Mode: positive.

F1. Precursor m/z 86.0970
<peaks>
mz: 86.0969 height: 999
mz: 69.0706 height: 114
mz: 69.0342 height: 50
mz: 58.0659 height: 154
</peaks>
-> Ion C5H12N+, likely [M+H]+ of C5H11N; structure open. Observed at 8.3 min.
Peak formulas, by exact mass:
  58.0659 C3H8N+ (loss of C2H4)
  69.0706 C5H9+ (loss of NH3)
  86.0969 C5H12N+ (precursor)
Possible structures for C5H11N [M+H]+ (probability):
  Piperidine, C1CCNCC1 0.41
  3-methylbutan-1-imine, CC(C)CC=N 0.10
  2-methylbutan-1-imine, CCC(C)C=N 0.04
  none of these 0.45

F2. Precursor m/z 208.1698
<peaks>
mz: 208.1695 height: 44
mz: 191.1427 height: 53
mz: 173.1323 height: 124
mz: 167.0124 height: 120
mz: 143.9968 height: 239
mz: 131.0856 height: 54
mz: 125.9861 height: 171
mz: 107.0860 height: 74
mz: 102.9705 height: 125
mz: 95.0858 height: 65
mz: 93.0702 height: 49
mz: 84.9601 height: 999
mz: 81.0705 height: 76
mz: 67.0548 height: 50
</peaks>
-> Best ion formula, uncertain: C13H22NO+. Some main peaks are unassigned, so the spectrum may be mixed. Observed at 8.3 min.

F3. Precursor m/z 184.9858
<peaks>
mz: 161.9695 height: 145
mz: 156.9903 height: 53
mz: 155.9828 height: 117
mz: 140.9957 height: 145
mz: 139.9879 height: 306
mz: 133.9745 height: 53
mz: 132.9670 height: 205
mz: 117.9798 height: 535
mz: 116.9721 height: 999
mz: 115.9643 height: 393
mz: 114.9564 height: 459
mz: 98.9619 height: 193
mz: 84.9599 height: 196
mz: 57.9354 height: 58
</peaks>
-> Likely inorganic or metal-containing ion. Observed at 8.3 min.

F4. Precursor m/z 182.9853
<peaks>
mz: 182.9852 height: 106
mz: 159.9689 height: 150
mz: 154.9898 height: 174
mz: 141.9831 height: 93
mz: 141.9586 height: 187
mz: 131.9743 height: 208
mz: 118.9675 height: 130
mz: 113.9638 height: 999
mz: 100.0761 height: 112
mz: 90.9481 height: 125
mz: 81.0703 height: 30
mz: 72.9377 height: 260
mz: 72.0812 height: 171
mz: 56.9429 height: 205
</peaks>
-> Likely inorganic or metal-containing ion. Observed at 8.3 min.

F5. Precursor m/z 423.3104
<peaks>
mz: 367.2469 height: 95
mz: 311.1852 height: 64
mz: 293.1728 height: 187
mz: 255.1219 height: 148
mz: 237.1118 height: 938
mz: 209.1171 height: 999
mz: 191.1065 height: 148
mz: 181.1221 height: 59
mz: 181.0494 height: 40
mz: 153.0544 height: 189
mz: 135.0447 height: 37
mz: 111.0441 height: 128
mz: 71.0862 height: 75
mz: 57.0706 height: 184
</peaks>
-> Ion C25H43O5+, likely [M+H]+ of C25H42O5; structure open. Observed at 8.4 min.
Peak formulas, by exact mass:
  57.0706 C4H9+
  71.0862 C5H11+
  111.0441 C6H7O2+
  153.0544 C8H9O3+
  181.0494 C9H9O4+
  181.1221 C11H17O2+
  191.1065 C12H15O2+
  209.1171 C12H17O3+
  237.1118 C13H17O4+ (loss of C12H26O)
  255.1219 C13H19O5+ (loss of C12H24)
  311.1852 C17H27O5+ (loss of C8H16)
  367.2469 C21H35O5+ (loss of C4H8)

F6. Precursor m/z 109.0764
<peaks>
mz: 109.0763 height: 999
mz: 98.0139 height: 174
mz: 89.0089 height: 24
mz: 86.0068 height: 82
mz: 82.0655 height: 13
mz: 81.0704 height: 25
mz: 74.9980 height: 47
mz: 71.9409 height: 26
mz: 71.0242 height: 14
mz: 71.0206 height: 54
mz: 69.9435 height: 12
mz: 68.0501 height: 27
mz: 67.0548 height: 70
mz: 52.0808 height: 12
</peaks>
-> Ion C6H9N2+, likely [M+H]+ of C6H8N2; structure open. Observed at 8.4 min.

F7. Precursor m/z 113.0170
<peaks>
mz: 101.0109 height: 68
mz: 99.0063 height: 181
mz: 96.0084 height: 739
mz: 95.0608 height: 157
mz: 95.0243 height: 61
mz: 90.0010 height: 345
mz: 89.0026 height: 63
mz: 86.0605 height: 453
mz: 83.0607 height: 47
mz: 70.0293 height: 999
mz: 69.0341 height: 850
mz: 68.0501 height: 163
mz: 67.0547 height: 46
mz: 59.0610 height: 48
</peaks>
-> Unknown. Observed at 8.4 min.

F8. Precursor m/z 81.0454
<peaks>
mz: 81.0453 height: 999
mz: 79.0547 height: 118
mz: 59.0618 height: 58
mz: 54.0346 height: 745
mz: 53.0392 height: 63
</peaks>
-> Ion C4H5N2+, likely [M+H]+ of C4H4N2; structure open. Observed at 8.5 min.
Peak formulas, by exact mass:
  54.0346 C3H4N+ (loss of HCN)
  81.0453 C4H5N2+ (precursor)
Possible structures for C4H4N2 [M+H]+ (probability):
  Pyrazine, c1cnccn1 0.22
  Pyrimidine, c1cncnc1 0.16
  Pyridazine, c1ccnnc1 0.05
  none of these 0.57

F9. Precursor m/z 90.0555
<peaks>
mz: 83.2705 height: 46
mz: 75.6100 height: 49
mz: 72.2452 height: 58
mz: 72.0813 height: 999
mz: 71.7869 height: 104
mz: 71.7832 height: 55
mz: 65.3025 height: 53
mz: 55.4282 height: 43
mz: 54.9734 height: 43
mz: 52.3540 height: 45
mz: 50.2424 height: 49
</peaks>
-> The ion is C3H8NO2+. A better scan would help confirm this. Some main peaks are unassigned, so the spectrum may be mixed. Observed at 8.6 min.

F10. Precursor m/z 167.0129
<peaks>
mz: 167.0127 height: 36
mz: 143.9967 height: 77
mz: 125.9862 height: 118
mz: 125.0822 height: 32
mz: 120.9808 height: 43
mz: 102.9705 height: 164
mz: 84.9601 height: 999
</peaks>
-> Likely calcium adduct ion: CaC5H7N2O2+. Observed at 8.6 min.

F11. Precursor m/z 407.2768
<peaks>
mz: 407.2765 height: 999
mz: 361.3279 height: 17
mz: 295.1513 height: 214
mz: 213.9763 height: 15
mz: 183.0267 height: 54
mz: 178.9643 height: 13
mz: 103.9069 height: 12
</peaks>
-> Ion C22H40NaO5+, likely [M+Na]+ of C22H40O5; structure open. A better scan would help confirm this. Observed at 8.6 min.
Peak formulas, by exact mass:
  183.0267 C6H8NaO5+
  295.1513 C14H24NaO5+ (loss of C8H16)
  407.2765 C22H40NaO5+ (precursor)
Possible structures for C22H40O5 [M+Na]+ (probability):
  bis(2-ethylhexyl) oxolane-2,5-dicarboxylate, CCCCC(CC)COC(=O)C1CCC(C(=O)OCC(CC)CCCC)O1 0.15
  none of these 0.85

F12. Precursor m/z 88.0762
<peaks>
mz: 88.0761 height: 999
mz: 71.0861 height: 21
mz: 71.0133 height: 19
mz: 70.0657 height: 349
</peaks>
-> Ion C4H10NO+, likely [M+H]+ of C4H9NO; structure open. Observed at 8.6 min.
Peak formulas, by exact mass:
  70.0657 C4H8N+ (loss of H2O)
  88.0761 C4H10NO+ (precursor)
Possible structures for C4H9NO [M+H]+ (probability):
  2-(1-Aziridinyl)ethanol, OCCN1CC1 0.28
  (1-methylaziridin-2-yl)methanol, CN1CC1CO 0.05
  3-aminobut-3-en-2-ol, C=C(N)C(C)O 0.04
  none of these 0.63

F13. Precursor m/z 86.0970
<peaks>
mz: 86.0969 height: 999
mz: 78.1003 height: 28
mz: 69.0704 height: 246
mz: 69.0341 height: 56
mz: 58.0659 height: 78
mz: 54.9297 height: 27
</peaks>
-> Ion C5H12N+, likely [M+H]+ of C5H11N; structure open. Observed at 8.6 min.
Peak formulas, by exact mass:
  58.0659 C3H8N+ (loss of C2H4)
  69.0704 C5H9+ (loss of NH3)
  86.0969 C5H12N+ (precursor)
Possible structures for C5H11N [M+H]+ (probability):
  Piperidine, C1CCNCC1 0.40
  3-methylbutan-1-imine, CC(C)CC=N 0.10
  2-methylbutan-1-imine, CCC(C)C=N 0.04
  none of these 0.46

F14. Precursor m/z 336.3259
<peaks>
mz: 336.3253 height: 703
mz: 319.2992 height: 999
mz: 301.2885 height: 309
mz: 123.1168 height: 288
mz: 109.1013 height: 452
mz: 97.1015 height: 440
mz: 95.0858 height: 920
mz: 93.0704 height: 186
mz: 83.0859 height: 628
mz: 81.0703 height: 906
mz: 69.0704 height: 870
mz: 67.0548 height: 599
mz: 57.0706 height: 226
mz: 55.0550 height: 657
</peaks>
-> A weak lead: FA 22:2 amide, C22H41NO, [M+H]+. Observed at 8.6 min.
Peak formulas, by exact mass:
  55.0550 C4H7+
  57.0706 C4H9+
  67.0548 C5H7+
  69.0704 C5H9+
  81.0703 C6H9+
  83.0859 C6H11+
  93.0704 C7H9+
  95.0858 C7H11+
  97.1015 C7H13+
  109.1013 C8H13+
  123.1168 C9H15+
  301.2885 C22H37+ (loss of H2O + NH3)
  319.2992 C22H39O+ (loss of NH3)
  336.3253 C22H42NO+ (precursor)

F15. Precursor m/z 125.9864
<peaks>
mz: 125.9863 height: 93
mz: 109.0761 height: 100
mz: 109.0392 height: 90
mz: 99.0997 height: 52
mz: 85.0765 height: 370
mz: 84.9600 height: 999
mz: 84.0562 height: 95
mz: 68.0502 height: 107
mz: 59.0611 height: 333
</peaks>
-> Likely inorganic or metal-containing ion. A better scan would help confirm this. Observed at 8.7 min.

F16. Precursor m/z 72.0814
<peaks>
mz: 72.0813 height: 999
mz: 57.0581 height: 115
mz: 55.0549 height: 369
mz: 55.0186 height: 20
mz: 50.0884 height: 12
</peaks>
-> Best ion formula, uncertain: C4H10N+. Observed at 8.7 min.
Peak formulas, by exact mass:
  55.0549 C4H7+ (loss of NH3)
  72.0813 C4H10N+ (precursor)

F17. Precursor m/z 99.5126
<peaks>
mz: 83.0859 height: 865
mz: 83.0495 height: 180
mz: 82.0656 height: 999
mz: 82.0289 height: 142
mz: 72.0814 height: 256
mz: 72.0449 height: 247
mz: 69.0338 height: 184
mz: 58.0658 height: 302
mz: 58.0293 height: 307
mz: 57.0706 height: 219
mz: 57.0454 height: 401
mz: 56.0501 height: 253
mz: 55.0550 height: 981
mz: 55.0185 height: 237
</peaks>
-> Unassigned. Observed at 8.7 min.

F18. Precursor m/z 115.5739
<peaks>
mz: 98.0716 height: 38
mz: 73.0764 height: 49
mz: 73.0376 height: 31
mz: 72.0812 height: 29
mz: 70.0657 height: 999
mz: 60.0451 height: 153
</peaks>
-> No confident match or formula. Observed at 8.7 min.

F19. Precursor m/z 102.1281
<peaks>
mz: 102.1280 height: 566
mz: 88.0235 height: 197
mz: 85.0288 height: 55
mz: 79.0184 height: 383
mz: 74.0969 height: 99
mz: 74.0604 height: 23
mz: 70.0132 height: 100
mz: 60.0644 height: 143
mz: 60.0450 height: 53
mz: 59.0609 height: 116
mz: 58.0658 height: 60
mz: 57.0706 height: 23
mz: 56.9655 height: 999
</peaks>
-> Best ion formula, uncertain: C6H16N+. Some main peaks are unassigned, so the spectrum may be mixed. Observed at 8.7 min.

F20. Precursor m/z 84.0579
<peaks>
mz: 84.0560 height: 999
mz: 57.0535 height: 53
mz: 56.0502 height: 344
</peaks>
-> Ion C3H6N3+, likely [M+H]+ of C3H5N3; structure open. Observed at 8.7 min.

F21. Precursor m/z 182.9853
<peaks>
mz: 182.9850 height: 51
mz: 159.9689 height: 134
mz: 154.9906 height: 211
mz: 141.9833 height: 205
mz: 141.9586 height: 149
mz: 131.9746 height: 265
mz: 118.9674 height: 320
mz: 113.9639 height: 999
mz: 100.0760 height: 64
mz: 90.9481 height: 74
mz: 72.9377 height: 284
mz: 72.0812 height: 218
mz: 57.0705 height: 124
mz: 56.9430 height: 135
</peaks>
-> Likely inorganic or metal-containing ion. Observed at 8.7 min.

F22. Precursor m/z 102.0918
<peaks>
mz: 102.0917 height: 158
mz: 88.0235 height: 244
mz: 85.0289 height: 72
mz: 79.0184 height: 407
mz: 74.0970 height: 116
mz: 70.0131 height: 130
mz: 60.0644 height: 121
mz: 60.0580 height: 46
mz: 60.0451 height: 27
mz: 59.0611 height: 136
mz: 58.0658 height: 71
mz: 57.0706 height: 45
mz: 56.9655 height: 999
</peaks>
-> The ion is C5H12NO+. Possibly formed in the source. Some main peaks are unassigned, so the spectrum may be mixed. Observed at 8.7 min.

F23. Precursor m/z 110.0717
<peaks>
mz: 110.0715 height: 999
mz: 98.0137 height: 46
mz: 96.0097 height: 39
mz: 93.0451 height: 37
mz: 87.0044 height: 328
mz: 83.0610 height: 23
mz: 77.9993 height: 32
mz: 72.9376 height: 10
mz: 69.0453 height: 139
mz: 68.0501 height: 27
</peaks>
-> Best ion formula, uncertain: C5H8N3+. Observed at 8.7 min.

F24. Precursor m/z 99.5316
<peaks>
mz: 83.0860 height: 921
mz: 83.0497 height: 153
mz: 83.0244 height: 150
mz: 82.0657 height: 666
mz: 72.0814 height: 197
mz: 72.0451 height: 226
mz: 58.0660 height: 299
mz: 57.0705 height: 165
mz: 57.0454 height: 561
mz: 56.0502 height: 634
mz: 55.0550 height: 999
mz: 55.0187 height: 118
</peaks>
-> Unassigned. Observed at 8.8 min.

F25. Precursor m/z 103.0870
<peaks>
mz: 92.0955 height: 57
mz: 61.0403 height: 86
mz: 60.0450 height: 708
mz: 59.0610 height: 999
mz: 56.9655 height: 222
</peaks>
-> Ion C4H11N2O+, likely [M+H]+ of C4H10N2O; structure open. Observed at 8.8 min.
Peak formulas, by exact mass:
  59.0610 C2H7N2+ (loss of C2H4O)
  60.0450 C2H6NO+ (loss of C2H5N)
Possible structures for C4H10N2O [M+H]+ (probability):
  2,5-dimethyl-1,3,4-oxadiazolidine, CC1NNC(C)O1 0.07
  N',N'-dimethylacetohydrazide, CC(=O)NN(C)C 0.04
  none of these 0.89

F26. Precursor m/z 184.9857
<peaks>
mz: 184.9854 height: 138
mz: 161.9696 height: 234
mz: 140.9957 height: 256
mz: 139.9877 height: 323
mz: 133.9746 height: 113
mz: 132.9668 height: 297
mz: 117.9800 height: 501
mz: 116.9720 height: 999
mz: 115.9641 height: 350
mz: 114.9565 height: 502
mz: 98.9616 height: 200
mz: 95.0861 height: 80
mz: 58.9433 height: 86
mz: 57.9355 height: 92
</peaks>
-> Likely inorganic or metal-containing ion. Observed at 8.9 min.

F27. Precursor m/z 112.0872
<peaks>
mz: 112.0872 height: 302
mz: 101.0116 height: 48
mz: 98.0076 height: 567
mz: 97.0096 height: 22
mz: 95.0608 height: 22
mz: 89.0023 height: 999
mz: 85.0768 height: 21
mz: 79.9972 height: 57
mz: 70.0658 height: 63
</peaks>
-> Ion C5H10N3+, likely [M+H]+ of C5H9N3; structure open. Some main peaks are unassigned, so the spectrum may be mixed. Observed at 8.9 min.

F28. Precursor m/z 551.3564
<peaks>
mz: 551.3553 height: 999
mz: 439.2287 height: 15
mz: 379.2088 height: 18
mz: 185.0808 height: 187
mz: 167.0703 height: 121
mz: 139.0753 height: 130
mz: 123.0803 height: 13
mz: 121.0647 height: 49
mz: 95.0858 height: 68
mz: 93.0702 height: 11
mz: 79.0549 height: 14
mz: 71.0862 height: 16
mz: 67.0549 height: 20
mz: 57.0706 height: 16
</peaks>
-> Ion C29H52NaO8+, likely [M+Na]+ of C29H52O8; structure open. Observed at 8.9 min.
Peak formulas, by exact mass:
  57.0706 C4H9+
  67.0549 C5H7+
  71.0862 C5H11+
  79.0549 C6H7+
  93.0702 C7H9+
  95.0858 C7H11+
  121.0647 C8H9O+
  123.0803 C8H11O+
  139.0753 C8H11O2+
  167.0703 C9H11O3+
  185.0808 C9H13O4+
  379.2088 C19H32NaO6+ (loss of C10H20O2)
  439.2287 C21H36NaO8+ (loss of C8H16)
  551.3553 C29H52NaO8+ (precursor)

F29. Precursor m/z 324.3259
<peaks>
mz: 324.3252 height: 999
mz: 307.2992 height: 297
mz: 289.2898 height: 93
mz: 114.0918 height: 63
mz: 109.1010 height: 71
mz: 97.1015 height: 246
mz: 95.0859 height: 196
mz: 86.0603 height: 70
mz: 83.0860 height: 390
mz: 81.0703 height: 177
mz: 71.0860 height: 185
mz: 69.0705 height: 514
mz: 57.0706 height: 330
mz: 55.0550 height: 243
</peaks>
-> Likely the lipid FA 21:1 amide (C21H41NO, [M+H]+). Observed at 8.9 min.
Peak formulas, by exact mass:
  55.0550 C4H7+
  57.0706 C4H9+
  69.0705 C5H9+
  71.0860 C5H11+
  81.0703 C6H9+
  83.0860 C6H11+
  86.0603 C4H8NO+
  95.0859 C7H11+
  97.1015 C7H13+
  109.1010 C8H13+
  114.0918 C6H12NO+
  289.2898 C21H37+ (loss of H2O + NH3)
  307.2992 C21H39O+ (loss of NH3)
  324.3252 C21H42NO+ (precursor)

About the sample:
Acquired on: Q Exactive Plus
Study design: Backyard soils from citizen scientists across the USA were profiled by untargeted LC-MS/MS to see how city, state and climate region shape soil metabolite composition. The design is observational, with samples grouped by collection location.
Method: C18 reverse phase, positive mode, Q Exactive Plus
Material: backyard soil
Setting: city: Midwest City
State: OK
Extract: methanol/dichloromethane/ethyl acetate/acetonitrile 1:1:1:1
Study: Universtiy of Oklahoma USA soils 2019
